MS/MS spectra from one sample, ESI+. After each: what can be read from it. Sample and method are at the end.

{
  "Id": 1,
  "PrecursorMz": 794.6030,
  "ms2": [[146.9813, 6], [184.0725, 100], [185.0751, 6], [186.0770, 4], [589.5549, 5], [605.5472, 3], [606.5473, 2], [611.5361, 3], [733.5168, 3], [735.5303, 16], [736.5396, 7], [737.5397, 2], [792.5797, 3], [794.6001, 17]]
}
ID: A weak lead: PC O-38:5, C46H84NO7P, [M+H]+. A better scan would help confirm this. It comes off at 10.7 min.
Assigned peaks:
  735.5303 C43H76O7P+ (C3H9N lost)
  794.6001 C46H85NO7P+ (precursor)

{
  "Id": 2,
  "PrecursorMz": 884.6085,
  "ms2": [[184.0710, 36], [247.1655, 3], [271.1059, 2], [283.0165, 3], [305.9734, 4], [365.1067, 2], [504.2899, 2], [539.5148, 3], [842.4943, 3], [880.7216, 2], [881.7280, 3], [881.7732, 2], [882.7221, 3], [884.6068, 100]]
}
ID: A weak lead: PC 44:9, C52H86NO8P, [M+H]+. A better scan would help confirm this. It comes off at 10.8 min.
Assigned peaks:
  539.5148 C38H67O+
  884.6068 C52H87NO8P+ (precursor)

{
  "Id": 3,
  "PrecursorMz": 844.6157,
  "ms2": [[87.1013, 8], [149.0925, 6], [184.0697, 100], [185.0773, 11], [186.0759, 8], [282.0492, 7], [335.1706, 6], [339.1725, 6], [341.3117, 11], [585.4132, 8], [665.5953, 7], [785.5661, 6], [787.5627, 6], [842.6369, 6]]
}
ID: Ion formula probably C50H87NO7P+. A better scan would help confirm this. It comes off at 10.9 min.

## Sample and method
Organism: Homo sapiens
Acquired on: maXis
Sample: clinical group: cystic fibrosis; extract: ethyl acetate and methanol; material: sputum; method: Bruker maXis Impact II, C18 reversed-phase LC-MS/MS
Study: Longitudinal CF Sputum Samples
Keywords: Cystic Fibrosis
MassIVE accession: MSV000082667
